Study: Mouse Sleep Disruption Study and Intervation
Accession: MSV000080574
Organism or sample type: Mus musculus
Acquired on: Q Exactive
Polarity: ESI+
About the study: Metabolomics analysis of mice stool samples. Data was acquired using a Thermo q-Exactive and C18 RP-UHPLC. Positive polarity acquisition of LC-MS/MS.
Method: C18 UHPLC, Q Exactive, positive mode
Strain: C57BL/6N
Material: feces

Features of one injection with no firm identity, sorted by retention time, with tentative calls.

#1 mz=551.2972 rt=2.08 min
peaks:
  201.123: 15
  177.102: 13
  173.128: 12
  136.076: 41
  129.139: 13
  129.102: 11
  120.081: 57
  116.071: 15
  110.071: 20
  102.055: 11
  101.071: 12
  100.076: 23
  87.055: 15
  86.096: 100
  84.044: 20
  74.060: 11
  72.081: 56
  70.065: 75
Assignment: By mass alone: 129.139 C7H17N2+, 116.071 C5H10NO2+, 102.055 C4H8NO2+, 101.071 C4H9N2O+, 87.055 C3H7N2O+, 86.096 C5H12N+, 84.044 C4H6NO+, 74.060 C3H8NO+, 72.081 C4H10N+, 70.065 C4H8N+. Often a marker: 86.096 (leucine or isoleucine immonium), 84.044 (glutamate or glutamine fragment), 70.065 (proline immonium); isomers are possible.

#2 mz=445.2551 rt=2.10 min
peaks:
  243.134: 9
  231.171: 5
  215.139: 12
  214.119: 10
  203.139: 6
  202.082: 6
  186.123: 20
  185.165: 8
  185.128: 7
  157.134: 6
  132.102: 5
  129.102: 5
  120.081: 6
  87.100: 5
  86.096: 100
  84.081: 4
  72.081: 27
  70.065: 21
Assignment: By mass alone: 86.096 C5H12N+, 72.081 C4H10N+, 70.065 C4H8N+. Often a marker: 86.096 (leucine or isoleucine immonium), 70.065 (proline immonium); isomers are possible.

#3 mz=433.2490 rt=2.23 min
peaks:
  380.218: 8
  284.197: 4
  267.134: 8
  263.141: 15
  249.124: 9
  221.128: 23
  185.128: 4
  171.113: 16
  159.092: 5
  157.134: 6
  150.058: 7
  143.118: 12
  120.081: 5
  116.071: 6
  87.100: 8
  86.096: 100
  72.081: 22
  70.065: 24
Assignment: By mass alone: 159.092 C10H11N2+, 116.071 C5H10NO2+, 86.096 C5H12N+, 72.081 C4H10N+, 70.065 C4H8N+. Often a marker: 86.096 (leucine or isoleucine immonium), 70.065 (proline immonium); isomers are possible.

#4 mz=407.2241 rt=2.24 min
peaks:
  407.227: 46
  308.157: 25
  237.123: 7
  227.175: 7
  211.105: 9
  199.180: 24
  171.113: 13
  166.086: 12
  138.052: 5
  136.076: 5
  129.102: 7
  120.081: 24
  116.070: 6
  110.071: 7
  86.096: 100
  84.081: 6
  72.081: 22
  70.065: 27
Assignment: Ion formula probably C18H32N4NaO5+. This ion alone may not settle the call. (p = 0.56).
Peak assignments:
70.065: C4H8N+
72.081: C4H10N+
84.081: C5H10N+
86.096: C5H12N+
110.071: C5H8N3+
116.070: C5H10NO2+
129.102: C6H13N2O+
136.076: C8H10NO+
138.052: C5H9NNaO2+
166.086: C9H12NO2+
171.113: C8H15N2O2+
199.180: C11H23N2O+
211.105: C8H16N2NaO3+
227.175: C12H23N2O2+
237.123: C12H17N2O3+
308.157: C13H23N3NaO4+ loss of C5H9NO
407.227: C18H32N4NaO5+ (precursor)

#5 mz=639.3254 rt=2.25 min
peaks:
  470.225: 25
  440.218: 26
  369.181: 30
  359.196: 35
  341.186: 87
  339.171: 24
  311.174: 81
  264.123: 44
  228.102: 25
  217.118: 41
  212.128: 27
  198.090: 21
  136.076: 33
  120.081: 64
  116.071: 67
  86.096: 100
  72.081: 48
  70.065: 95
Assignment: Ion C30H47N4O11+, likely [M+H]+ of C30H46N4O11; structure open. (p = 0.90).
Ranked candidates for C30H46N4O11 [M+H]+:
0.11 CC(C)CC(NC(=O)C(Cc1ccccc1)NCC(=O)C(O)C(O)C(O)CO)C(=O)NC(C(=O)N1CCCC1C(=O)O)C(C)O (in silico)
0.89 not listed
Peak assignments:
70.065: C4H8N+
72.081: C4H10N+
86.096: C5H12N+
116.071: C5H10NO2+
136.076: C8H10NO+
212.128: C11H18NO3+
217.118: C9H17N2O4+
228.102: C14H14NO2+
264.123: C14H18NO4+
311.174: C19H23N2O2+
339.171: C20H23N2O3+
341.186: C20H25N2O3+
359.196: C20H27N2O4+
369.181: C21H25N2O4+
470.225: C22H34N2O9+•

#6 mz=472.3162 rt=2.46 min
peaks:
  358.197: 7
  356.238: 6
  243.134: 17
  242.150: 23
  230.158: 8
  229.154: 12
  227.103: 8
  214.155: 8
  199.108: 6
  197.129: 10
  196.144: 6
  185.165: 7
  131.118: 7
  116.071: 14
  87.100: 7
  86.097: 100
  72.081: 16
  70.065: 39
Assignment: Ion C22H42N5O6+, likely [M+H]+ of C22H41N5O6; structure open. (p = 0.82).
Peak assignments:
70.065: C4H8N+
72.081: C4H10N+
86.097: C5H12N+
116.071: C5H10NO2+
131.118: C6H15N2O+
185.165: C10H21N2O+
196.144: C10H18N3O+
197.129: C10H17N2O2+
199.108: C9H15N2O3+
214.155: C10H20N3O2+
227.103: C10H15N2O4+
229.154: C11H21N2O3+
242.150: C11H20N3O3+
243.134: C11H19N2O4+
358.197: C16H28N3O6+

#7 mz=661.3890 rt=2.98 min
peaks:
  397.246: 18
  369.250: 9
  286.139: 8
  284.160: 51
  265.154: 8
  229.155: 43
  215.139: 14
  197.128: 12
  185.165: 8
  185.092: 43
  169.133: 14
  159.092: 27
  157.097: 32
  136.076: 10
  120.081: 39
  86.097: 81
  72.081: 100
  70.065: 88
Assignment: Ion C33H53N6O8+, likely [M+H]+ of C33H52N6O8; structure open. Likely class: Polypeptides. This scan alone may not settle the call. (p = 0.85).
Ranked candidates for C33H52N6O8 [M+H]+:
0.12 CC(C)CC(NC(=O)C(N)Cc1ccccc1)C(=O)NC(C(=O)NC(CO)C(=O)N1CCCC1C(=O)NC(C(=O)O)C(C)C)C(C)C (in silico)
0.88 not listed
Peak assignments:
70.065: C4H8N+
72.081: C4H10N+
86.097: C5H12N+
136.076: C8H10NO+
157.097: C7H13N2O2+
159.092: C10H11N2+
169.133: C9H17N2O+
185.092: C8H13N2O3+
185.165: C10H21N2O+
197.128: C10H17N2O2+
215.139: C10H19N2O3+
229.155: C11H21N2O3+
265.154: C14H21N2O3+
284.160: C13H22N3O4+
286.139: C12H20N3O5+

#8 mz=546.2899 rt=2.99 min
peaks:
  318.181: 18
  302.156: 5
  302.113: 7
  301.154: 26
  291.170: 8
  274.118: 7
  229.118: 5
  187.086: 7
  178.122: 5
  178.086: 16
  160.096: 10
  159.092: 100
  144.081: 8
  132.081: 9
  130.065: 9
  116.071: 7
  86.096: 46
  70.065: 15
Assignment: Ion C27H40N5O7+, likely [M+H]+ of C27H39N5O7; structure open. Likely class: Polypeptides. This scan alone may not settle the call. (p = 0.92).
Peak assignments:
70.065: C4H8N+
86.096: C5H12N+
116.071: C5H10NO2+
130.065: C9H8N+
132.081: C9H10N+
144.081: C10H10N+
159.092: C10H11N2+
178.086: C10H12NO2+
178.122: C11H16NO+
187.086: C11H11N2O+
229.118: C10H17N2O4+
274.118: C14H16N3O3+
291.170: C16H23N2O3+
301.154: C17H21N2O3+
302.113: C15H16N3O4+
318.181: C17H24N3O3+

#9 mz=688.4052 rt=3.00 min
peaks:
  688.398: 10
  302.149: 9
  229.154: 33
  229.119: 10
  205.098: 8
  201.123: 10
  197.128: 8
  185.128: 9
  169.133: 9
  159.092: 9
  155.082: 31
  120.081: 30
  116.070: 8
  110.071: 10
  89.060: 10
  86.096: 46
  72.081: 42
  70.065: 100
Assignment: By mass alone: 116.070 C5H10NO2+, 89.060 C4H9O2+, 86.096 C5H12N+, 72.081 C4H10N+, 70.065 C4H8N+. Often a marker: 86.096 (leucine or isoleucine immonium), 70.065 (proline immonium); isomers are possible.

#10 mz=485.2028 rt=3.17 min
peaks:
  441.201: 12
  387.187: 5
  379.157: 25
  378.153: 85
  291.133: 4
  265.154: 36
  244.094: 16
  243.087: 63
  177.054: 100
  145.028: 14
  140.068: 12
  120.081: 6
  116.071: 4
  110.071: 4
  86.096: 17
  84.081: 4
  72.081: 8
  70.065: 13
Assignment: By mass alone: 86.096 C5H12N+, 72.081 C4H10N+, 70.065 C4H8N+. Often a marker: 86.096 (leucine or isoleucine immonium); isomers are possible.

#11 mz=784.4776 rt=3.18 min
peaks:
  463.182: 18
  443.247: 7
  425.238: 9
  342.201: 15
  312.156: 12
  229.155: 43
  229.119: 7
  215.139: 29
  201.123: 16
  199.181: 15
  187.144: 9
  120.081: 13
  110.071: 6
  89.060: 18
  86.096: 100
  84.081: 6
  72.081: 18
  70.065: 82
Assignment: By mass alone: 89.060 C4H9O2+, 86.096 C5H12N+, 84.081 C5H10N+, 72.081 C4H10N+, 70.065 C4H8N+. Often a marker: 89.060 (polyethylene glycol unit), 86.096 (leucine or isoleucine immonium), 70.065 (proline immonium); isomers are possible.

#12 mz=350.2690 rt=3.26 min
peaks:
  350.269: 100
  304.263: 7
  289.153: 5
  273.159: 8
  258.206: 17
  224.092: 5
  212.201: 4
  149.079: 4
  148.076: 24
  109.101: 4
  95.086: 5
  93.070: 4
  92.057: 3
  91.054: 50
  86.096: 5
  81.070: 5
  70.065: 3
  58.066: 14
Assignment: Ion C21H36NO3+, likely [M]+ of C21H36NO3; structure open. (p = 0.76).
Ranked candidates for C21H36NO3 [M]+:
0.15 C[N+](C)(CCCCCCCCCCC(O)C(=O)O)Cc1ccccc1 (in silico)
0.85 not listed
Peak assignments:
58.066: C3H8N+
70.065: C4H8N+
81.070: C6H9+
86.096: C5H12N+
91.054: C7H7+
93.070: C7H9+
95.086: C7H11+
109.101: C8H13+
148.076: C9H10NO+
212.201: C13H26NO+
258.206: C14H28NO3+ loss of C7H8
304.263: C20H34NO+ loss of CH2O2
350.269: C21H36NO3+ (precursor)

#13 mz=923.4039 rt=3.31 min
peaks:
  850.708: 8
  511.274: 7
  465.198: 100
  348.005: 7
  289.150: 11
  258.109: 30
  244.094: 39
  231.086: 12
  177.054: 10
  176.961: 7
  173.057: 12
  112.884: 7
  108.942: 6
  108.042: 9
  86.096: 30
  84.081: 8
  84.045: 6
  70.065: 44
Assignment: By mass alone: 86.096 C5H12N+, 84.081 C5H10N+, 84.045 C4H6NO+, 70.065 C4H8N+. Often a marker: 86.096 (leucine or isoleucine immonium), 70.065 (proline immonium); isomers are possible.

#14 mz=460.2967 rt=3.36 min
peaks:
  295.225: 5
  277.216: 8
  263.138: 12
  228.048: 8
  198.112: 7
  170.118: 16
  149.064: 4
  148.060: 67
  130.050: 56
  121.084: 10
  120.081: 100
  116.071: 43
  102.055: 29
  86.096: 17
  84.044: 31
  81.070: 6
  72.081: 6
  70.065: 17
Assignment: By mass alone: 130.050 C5H8NO3+, 116.071 C5H10NO2+, 102.055 C4H8NO2+, 86.096 C5H12N+, 84.044 C4H6NO+, 81.070 C6H9+, 72.081 C4H10N+, 70.065 C4H8N+. Often a marker: 86.096 (leucine or isoleucine immonium), 84.044 (glutamate or glutamine fragment), 70.065 (proline immonium); isomers are possible.

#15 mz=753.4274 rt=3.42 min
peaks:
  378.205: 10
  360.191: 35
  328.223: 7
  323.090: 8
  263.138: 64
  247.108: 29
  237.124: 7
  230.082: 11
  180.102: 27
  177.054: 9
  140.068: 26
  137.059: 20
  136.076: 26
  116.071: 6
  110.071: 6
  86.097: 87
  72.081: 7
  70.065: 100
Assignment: By mass alone: 116.071 C5H10NO2+, 86.097 C5H12N+, 72.081 C4H10N+, 70.065 C4H8N+. Often a marker: 86.097 (leucine or isoleucine immonium), 70.065 (proline immonium); isomers are possible.

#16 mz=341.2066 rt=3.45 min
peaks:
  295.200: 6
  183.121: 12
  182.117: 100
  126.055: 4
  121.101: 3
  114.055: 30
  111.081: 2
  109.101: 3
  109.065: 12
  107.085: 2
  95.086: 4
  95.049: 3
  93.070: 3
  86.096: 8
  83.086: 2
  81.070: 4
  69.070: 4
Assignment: Ion formula probably C20H30NaO3+. This ion alone may not settle the call. Some main peaks are unassigned, so the spectrum may be mixed.

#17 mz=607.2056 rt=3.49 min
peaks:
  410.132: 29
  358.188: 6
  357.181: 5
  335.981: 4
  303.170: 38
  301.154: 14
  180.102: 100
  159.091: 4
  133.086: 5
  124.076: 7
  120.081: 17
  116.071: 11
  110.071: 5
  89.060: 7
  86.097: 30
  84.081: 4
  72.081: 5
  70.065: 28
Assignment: By mass alone: 116.071 C5H10NO2+, 110.071 C5H8N3+, 89.060 C4H9O2+, 86.097 C5H12N+, 72.081 C4H10N+, 70.065 C4H8N+. Often a marker: 86.097 (leucine or isoleucine immonium), 70.065 (proline immonium); isomers are possible.

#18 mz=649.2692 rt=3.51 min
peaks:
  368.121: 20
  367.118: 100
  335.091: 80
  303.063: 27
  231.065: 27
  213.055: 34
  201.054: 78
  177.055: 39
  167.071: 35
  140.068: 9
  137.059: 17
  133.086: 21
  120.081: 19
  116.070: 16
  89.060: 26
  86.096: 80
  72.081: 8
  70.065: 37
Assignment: Ion C35H41N2O10+, likely [M+H]+ of C35H40N2O10; structure open. (p = 0.81).
Ranked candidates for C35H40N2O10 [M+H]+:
0.10 COc1cc(C=CC(=O)NCCCCNC(=O)C=Cc2cc(OC)c3c(c2)C(CO)C(c2cc(OC)c(O)c(OC)c2)O3)ccc1O (in silico)
0.90 not listed
Peak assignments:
70.065: C4H8N+
72.081: C4H10N+
86.096: C5H12N+
116.070: C5H10NO2+
137.059: C8H9O2+
167.071: C9H11O3+
177.055: C10H9O3+
201.054: C12H9O3+
213.055: C13H9O3+
231.065: C13H11O4+
303.063: C19H11O4+
335.091: C20H15O5+
367.118: C21H19O6+

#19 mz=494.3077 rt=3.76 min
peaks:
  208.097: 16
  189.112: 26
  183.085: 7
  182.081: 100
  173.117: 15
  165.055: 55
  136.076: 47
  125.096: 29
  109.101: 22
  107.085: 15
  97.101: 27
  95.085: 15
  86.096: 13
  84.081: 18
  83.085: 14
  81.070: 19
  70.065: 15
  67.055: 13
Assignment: Ion formula probably C25H45NNaO7+. This ion alone may not settle the call. (p = 0.85).
Peak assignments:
67.055: C5H7+
70.065: C4H8N+
81.070: C6H9+
83.085: C6H11+
84.081: C5H10N+
86.096: C5H12N+
95.085: C7H11+
97.101: C7H13+
107.085: C8H11+
109.101: C8H13+
125.096: C8H13O+
136.076: C8H10NO+
165.055: C9H9O3+
173.117: C9H17O3+
182.081: C9H12NO3+
189.112: C9H17O4+
208.097: C11H14NO3+

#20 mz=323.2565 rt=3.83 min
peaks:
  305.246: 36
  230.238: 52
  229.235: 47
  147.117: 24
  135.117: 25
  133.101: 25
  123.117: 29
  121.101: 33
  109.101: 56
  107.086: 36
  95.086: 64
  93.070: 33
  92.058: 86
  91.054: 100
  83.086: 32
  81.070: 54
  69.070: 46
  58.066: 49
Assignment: Ion C20H35O3+, likely [M+H]+ of C20H34O3; structure open. (p = 0.70).
Peak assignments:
69.070: C5H9+
81.070: C6H9+
83.086: C6H11+
91.054: C7H7+
93.070: C7H9+
95.086: C7H11+
107.086: C8H11+
109.101: C8H13+
121.101: C9H13+
123.117: C9H15+
133.101: C10H13+
135.117: C10H15+
147.117: C11H15+
305.246: C20H33O2+ loss of H2O

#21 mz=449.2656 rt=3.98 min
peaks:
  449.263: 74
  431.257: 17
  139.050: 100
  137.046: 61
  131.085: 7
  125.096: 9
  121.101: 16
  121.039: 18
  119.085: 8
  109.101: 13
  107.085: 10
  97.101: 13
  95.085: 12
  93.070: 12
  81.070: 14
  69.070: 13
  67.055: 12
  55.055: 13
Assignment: Neutral losses: H2O to 431.257. By mass alone: 131.085 C10H11+, 121.101 C9H13+, 119.085 C9H11+, 109.101 C8H13+, 107.085 C8H11+, 97.101 C7H13+, 95.085 C7H11+, 93.070 C7H9+, 81.070 C6H9+, 69.070 C5H9+, 67.055 C5H7+, 55.055 C4H7+.

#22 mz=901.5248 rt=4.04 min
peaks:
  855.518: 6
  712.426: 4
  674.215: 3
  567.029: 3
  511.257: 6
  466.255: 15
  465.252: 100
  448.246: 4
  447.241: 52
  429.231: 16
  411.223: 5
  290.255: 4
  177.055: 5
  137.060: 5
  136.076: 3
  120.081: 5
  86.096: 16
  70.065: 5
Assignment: By mass alone: 86.096 C5H12N+, 70.065 C4H8N+. Often a marker: 86.096 (leucine or isoleucine immonium); isomers are possible.

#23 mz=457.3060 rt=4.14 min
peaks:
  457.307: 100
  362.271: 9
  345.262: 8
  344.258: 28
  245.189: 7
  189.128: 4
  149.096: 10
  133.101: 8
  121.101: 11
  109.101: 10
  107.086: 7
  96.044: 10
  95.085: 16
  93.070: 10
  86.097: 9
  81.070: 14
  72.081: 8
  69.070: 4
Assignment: By mass alone: 133.101 C10H13+, 121.101 C9H13+, 109.101 C8H13+, 107.086 C8H11+, 95.085 C7H11+, 93.070 C7H9+, 86.097 C5H12N+, 81.070 C6H9+, 72.081 C4H10N+, 69.070 C5H9+. Often a marker: 86.097 (leucine or isoleucine immonium); isomers are possible. Ranked ion formulas (unconfirmed): C27H41N2O4+, score 0.31.

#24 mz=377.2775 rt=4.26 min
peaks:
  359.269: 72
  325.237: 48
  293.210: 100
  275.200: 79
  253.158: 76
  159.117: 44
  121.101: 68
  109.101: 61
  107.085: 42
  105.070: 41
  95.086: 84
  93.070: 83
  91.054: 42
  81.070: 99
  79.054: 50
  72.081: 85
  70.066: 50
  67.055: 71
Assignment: Neutral losses: H2O to 359.269. Ranked ion formulas (unconfirmed): C22H37N2O3+, score 0.73. The first would be C22H36N2O3 as [M+H]+. Assuming C22H37N2O3+: peaks explained: 359.269 C22H35N2O2+, 293.210 C18H29O3+, 275.200 C18H27O2+, 159.117 C12H15+, 121.101 C9H13+, 109.101 C8H13+, 107.085 C8H11+, 105.070 C8H9+, 95.086 C7H11+, 93.070 C7H9+, 91.054 C7H7+, 81.070 C6H9+, 79.054 C6H7+, 72.081 C4H10N+, 70.066 C4H8N+, 67.055 C5H7+.

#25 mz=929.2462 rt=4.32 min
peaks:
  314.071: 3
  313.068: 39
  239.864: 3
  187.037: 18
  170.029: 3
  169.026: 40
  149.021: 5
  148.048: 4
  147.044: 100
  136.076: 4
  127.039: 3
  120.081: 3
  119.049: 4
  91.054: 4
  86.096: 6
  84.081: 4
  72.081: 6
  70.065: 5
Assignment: By mass alone: 86.096 C5H12N+, 72.081 C4H10N+.
